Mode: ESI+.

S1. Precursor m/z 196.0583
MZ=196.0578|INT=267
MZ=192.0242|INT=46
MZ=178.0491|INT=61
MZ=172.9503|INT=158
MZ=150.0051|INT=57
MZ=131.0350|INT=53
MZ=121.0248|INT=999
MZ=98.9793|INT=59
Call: Ion formula C9H10NO4+; adduct and structure open. This scan alone may not settle the call. Much of the strong signal is not assigned to this ion. tR 75 s.

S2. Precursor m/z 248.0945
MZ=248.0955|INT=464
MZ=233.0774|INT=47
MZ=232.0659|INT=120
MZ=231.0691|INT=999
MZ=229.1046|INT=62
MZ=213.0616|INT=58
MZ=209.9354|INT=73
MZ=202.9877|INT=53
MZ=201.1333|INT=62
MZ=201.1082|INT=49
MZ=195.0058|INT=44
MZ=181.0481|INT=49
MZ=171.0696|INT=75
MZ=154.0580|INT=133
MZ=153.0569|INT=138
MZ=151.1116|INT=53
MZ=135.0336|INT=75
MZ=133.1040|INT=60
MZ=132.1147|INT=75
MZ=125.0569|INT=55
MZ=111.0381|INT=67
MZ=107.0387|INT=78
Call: Tentative composition C10H18NO4S+. This scan alone may not settle the call. (p = 0.84). tR 78 s.
Assigned peaks: 248.0955 C10H18NO4S+ precursor; 231.0691 C10H15O4S+ (NH3 lost); 153.0569 C5H13O3S+ (C5H5NO lost); 151.1116 C10H15O+ (H3NO3S lost); 133.1040 C7H17S+

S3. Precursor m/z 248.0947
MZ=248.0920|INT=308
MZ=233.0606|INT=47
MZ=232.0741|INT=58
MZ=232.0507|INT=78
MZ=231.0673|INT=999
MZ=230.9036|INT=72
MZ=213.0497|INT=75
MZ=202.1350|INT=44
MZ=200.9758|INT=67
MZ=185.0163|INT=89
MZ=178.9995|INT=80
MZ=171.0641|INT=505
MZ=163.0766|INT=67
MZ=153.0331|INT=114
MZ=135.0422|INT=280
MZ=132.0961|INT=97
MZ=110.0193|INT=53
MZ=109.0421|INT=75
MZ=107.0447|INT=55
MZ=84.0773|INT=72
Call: Tentative composition C10H18NO4S+. This scan alone may not settle the call. (p = 0.84). tR 79 s.
Assigned peaks: 248.0920 C10H18NO4S+ precursor; 231.0673 C10H15O4S+ (NH3 lost); 171.0641 C8H11O4+ (C2H7NS lost); 163.0766 C7H15O2S+ (C3H3NO2 lost); 135.0422 C8H7O2+

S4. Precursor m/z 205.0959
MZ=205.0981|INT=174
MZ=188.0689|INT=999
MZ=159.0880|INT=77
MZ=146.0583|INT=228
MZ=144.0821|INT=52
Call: Likely Tryptophan, NC(Cc1c[nH]c2ccccc12)C(=O)O (C11H12N2O2, [M+H]+). This scan alone may not settle the call. (p = 0.87). tR 81 s.
Possible structures for C11H12N2O2 [M+H]+ (probability): Tryptophan, NC(Cc1c[nH]c2ccccc12)C(=O)O (0.87); none of these (0.13)
Assigned peaks: 205.0981 C11H13N2O2+ precursor; 188.0689 C11H10NO2+ (NH3 lost); 146.0583 C9H8NO+ (C2H5NO lost)

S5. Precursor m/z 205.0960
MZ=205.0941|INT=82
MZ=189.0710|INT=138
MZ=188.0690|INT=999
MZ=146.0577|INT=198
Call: [M+H]+ of C11H12N2O2; best candidate, uncertain: Tryptophan, NC(Cc1c[nH]c2ccccc12)C(=O)O. This scan alone may not settle the call. (p = 0.70). tR 82 s.
Possible structures for C11H12N2O2 [M+H]+ (probability): Tryptophan, NC(Cc1c[nH]c2ccccc12)C(=O)O (0.70); none of these (0.30)
Assigned peaks: 205.0941 C11H13N2O2+ precursor; 188.0690 C11H10NO2+ (NH3 lost); 146.0577 C9H8NO+ (C2H5NO lost)

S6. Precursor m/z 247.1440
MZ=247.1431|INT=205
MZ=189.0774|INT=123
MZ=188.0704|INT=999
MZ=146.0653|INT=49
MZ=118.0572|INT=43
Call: Ion formula C14H19N2O2+; adduct and structure open. This scan alone may not settle the call. (p = 0.98). tR 121 s.
Assigned peaks: 247.1431 C14H19N2O2+ precursor; 188.0704 C11H10NO2+ (C3H9N lost)

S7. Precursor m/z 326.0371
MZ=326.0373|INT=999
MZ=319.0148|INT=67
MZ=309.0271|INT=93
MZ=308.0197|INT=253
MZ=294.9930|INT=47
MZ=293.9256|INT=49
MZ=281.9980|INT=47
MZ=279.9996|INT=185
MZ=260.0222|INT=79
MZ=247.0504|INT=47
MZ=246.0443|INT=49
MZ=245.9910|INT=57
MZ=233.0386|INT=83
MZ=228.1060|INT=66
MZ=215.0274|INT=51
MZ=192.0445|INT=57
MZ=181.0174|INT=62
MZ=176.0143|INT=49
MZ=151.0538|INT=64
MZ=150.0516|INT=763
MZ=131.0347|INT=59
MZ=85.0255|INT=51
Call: [M+H]+ of C11H11N5O3S2; best candidate, uncertain: Urothion, CSc1c(C(O)CO)sc2nc3nc(N)[nH]c(=O)c3nc12. This scan alone may not settle the call. (p = 0.68). tR 126 s.
Possible structures for C11H11N5O3S2 [M+H]+ (probability): Urothion, CSc1c(C(O)CO)sc2nc3nc(N)[nH]c(=O)c3nc12 (0.68); none of these (0.32)
Assigned peaks: 326.0373 C11H12N5O3S2+ precursor; 294.9930 C10H7N4O3S2+ (CH5N lost); 281.9980 C10H8N3O3S2+ (CH4N2 lost); 260.0222 C10H6N5O2S+ (CH6OS lost); 181.0174 C6H5N4OS+

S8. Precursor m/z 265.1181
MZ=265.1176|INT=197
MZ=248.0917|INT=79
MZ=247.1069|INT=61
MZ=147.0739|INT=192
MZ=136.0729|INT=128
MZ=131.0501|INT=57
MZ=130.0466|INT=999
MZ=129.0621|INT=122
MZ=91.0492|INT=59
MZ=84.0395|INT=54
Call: C13H16N2O4, seen as [M+H]+; assigned to Phenylacetylglutamine, NC(=O)CCC(NC(=O)Cc1ccccc1)C(=O)O. Much of the strong signal is not assigned to this ion. tR 132 s.

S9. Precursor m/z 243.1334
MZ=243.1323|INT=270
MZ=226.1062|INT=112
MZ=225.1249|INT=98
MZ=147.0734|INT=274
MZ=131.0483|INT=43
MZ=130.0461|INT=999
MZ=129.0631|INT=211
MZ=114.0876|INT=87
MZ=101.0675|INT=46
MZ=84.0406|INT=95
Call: Likely formula C11H18N2O4 ([M+H]+, ion C11H19N2O4+). Much of the strong signal is not assigned to this ion. tR 136 s.

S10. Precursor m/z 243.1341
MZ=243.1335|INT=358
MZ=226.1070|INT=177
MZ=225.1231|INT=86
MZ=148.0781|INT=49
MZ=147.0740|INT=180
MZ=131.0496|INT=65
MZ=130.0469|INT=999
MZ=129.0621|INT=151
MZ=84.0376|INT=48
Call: Likely formula C11H18N2O4 ([M+H]+, ion C11H19N2O4+). Much of the strong signal is not assigned to this ion. tR 138 s.

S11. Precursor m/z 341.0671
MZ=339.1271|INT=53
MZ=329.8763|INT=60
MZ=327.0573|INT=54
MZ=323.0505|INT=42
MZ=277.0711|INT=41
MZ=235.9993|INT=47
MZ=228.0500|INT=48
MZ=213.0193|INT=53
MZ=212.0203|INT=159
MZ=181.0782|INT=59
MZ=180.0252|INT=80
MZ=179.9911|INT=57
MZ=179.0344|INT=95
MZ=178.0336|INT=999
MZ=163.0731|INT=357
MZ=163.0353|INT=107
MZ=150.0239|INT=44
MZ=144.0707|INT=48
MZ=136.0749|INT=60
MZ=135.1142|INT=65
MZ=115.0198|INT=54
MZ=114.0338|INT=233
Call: Likely Thujan-3-ol, CC(=O)NC(CSC(S)=NCCCC[S+](C)[O-])C(=O)O (C11H20N2O4S3, [M+H]+). This scan alone may not settle the call. (p = 0.73). tR 138 s.
Possible structures for C11H20N2O4S3 [M+H]+ (probability): Thujan-3-ol, CC(=O)NC(CSC(S)=NCCCC[S+](C)[O-])C(=O)O (0.73); none of these (0.27)
Assigned peaks: 323.0505 C11H19N2O3S3+ (H2O lost); 228.0500 C10H14NOS2+; 213.0193 C5H13N2OS3+; 181.0782 C9H13N2S+; 178.0336 C6H12NOS2+; 163.0731 C10H11O2+; 163.0353 C5H11N2S2+; 136.0749 C8H10NO+; 115.0198 C5H7OS+

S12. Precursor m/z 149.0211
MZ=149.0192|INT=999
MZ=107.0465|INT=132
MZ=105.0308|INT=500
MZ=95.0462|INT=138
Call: Tentative composition C6H6NaO3+. This scan alone may not settle the call. (p = 0.75). tR 139 s.
Assigned peaks: 149.0192 C6H6NaO3+ precursor; 105.0308 C5H6NaO+ (CO2 lost)

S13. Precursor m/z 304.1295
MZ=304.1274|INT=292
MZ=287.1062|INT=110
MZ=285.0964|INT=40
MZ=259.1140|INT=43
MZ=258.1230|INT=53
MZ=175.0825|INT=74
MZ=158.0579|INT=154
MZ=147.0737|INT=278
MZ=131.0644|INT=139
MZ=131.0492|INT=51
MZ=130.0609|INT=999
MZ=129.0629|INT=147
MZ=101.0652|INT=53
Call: [M+H]+ of C15H17N3O4; best candidate, uncertain: indol-3-ylacetylglutamine, NC(=O)CCC(NC(=O)Cc1c[nH]c2ccccc12)C(=O)O. (p = 0.63). tR 143 s.
Possible structures for C15H17N3O4 [M+H]+ (probability): indol-3-ylacetylglutamine, NC(=O)CCC(NC(=O)Cc1c[nH]c2ccccc12)C(=O)O (0.63); NC(=O)CCC(NC(=O)Cc1cc2ccccc2[nH]1)C(=O)O (0.05); none of these (0.32)
Assigned peaks: 304.1274 C15H18N3O4+ precursor; 258.1230 C14H16N3O2+ (CH2O2 lost); 158.0579 C10H8NO+; 131.0492 C9H7O+; 130.0609 C4H8N3O2+

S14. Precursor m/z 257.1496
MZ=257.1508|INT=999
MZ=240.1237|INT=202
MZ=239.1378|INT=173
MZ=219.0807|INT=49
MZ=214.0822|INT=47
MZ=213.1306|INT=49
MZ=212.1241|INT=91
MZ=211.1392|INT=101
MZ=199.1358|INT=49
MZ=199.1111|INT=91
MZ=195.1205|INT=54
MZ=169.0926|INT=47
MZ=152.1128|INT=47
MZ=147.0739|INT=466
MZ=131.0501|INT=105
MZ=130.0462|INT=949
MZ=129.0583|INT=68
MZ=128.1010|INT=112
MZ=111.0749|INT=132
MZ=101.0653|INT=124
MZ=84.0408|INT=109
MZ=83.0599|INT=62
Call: Likely formula C12H20N2O4 ([M+H]+, ion C12H21N2O4+). Much of the strong signal is not assigned to this ion. tR 154 s.

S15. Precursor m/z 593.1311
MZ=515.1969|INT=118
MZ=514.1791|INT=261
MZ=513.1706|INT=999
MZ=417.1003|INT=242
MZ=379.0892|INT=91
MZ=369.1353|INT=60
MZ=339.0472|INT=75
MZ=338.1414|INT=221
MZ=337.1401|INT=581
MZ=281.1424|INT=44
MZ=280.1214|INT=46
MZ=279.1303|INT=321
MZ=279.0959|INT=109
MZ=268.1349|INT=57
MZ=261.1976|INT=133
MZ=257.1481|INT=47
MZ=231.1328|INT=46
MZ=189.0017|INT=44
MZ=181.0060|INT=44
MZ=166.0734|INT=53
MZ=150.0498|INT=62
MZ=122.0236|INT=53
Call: Tentative composition C25H30NaO13S+. This scan alone may not settle the call. (p = 0.73). tR 154 s.
Assigned peaks: 513.1706 C25H30NaO10+ (SO3 lost); 279.0959 C16H16NaO3+; 257.1481 C15H22NaO2+; 231.1328 C13H20NaO2+

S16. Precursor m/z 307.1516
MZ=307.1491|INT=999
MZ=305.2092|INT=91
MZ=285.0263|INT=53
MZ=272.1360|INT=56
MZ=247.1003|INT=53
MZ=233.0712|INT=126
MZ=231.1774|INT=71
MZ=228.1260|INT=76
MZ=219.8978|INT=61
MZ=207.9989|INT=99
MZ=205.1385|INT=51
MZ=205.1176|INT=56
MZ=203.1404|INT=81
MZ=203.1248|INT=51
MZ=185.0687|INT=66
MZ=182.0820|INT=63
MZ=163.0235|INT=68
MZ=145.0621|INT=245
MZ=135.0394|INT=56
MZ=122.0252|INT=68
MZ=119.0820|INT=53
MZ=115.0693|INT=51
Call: Tentative composition C17H23O5+. This scan alone may not settle the call. tR 157 s.

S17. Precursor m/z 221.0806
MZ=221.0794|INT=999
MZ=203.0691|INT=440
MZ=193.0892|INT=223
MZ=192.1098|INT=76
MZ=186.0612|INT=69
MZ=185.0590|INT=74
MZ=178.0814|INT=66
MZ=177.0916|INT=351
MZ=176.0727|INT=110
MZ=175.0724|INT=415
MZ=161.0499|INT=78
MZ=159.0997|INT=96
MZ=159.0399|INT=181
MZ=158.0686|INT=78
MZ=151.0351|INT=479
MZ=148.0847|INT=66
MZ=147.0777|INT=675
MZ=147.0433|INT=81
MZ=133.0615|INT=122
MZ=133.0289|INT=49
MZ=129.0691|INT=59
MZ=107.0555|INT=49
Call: Likely formula C12H12O4 ([M+H]+, ion C12H13O4+). tR 159 s.

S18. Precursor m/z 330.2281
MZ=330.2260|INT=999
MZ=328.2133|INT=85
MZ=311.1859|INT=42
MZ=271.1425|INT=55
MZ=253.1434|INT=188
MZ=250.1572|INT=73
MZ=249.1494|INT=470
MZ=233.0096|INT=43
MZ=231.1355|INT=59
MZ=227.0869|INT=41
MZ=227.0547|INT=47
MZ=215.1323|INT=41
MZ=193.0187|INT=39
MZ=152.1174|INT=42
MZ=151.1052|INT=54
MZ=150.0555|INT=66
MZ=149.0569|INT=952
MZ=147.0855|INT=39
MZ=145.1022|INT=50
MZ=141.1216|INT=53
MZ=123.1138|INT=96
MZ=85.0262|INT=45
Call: Tentative composition C17H32NO5+. This scan alone may not settle the call. tR 160 s.

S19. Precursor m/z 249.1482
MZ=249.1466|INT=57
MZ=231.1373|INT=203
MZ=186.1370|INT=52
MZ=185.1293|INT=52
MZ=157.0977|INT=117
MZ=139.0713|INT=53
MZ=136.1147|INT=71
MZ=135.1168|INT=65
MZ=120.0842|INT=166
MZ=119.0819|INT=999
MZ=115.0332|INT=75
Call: Tentative composition C15H21O3+. Much of the strong signal is not assigned to this ion. tR 163 s.

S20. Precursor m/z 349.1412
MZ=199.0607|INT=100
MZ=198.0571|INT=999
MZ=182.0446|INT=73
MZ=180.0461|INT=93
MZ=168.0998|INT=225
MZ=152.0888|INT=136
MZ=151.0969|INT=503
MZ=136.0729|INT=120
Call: Tentative composition C20H22NaO4+. Another ion of the same compound would help confirm this. Much of the strong signal is not assigned to this ion. tR 165 s.

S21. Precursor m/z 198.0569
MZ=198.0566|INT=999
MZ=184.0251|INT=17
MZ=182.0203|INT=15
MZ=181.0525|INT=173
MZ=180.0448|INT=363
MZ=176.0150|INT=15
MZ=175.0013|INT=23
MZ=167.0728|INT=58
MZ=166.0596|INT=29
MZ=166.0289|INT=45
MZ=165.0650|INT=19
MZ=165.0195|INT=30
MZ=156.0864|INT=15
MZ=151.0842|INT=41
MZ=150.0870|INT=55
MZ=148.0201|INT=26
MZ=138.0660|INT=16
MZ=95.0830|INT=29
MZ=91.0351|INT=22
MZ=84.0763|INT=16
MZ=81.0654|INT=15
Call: Tentative composition C9H12NO2S+. This scan alone may not settle the call. tR 165 s.

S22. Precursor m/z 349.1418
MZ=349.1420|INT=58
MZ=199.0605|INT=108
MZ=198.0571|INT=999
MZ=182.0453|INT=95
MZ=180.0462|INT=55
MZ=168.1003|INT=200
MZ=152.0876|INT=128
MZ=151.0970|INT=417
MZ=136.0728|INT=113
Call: Tentative composition C20H22NaO4+. Another ion of the same compound would help confirm this. Much of the strong signal is not assigned to this ion. tR 166 s.

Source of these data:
Species: Homo sapiens
Acquired on: maXis
Sample: material: urine; clinical group: healthy
Title: DrugMetabolism
